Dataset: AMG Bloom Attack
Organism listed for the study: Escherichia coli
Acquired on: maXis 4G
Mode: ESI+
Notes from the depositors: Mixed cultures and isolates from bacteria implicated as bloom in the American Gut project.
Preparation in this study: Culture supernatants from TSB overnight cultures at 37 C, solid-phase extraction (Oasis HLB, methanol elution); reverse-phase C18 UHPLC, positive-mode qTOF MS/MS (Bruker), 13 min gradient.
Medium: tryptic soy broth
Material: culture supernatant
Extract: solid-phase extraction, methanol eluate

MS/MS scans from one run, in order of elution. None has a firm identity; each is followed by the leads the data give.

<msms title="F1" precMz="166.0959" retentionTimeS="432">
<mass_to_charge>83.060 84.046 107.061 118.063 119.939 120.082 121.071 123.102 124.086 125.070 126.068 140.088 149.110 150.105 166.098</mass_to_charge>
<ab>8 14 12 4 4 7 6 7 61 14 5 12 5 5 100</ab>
<assignment>"C4H7N2+" "C4H6NO+" "C6H7N2+" "" "" "" "" "" "C6H10N3+" "C6H9N2O+" "" "" "" "" "C8H12N3O+ precursor"</assignment>
</msms>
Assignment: Ion C8H12N3O+, likely [M+H]+ of C8H11N3O; structure open. This scan alone may not settle the call. Estimated probability 0.74.
Candidates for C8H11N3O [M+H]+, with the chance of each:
N-(2,5-dimethylpyrimidin-4-yl)acetamide, CC(=O)Nc1nc(C)ncc1C (in silico), p=0.07
CC(=O)Nc1cnc(C)nc1C (in silico), p=0.03
CC(=O)Nc1nc(C)cnc1C (in silico), p=0.03
not listed, p=0.87

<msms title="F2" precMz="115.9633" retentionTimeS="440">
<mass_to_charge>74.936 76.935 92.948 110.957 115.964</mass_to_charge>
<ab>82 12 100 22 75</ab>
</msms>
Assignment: Reads as inorganic or metal-containing ion. Estimated probability 0.80.

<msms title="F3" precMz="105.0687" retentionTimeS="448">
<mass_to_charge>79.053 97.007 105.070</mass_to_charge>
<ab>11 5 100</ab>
<assignment>"C6H7+" "" "C8H9+ precursor"</assignment>
</msms>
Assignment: Tentative composition C8H9+. This scan alone may not settle the call. Estimated probability 0.90.
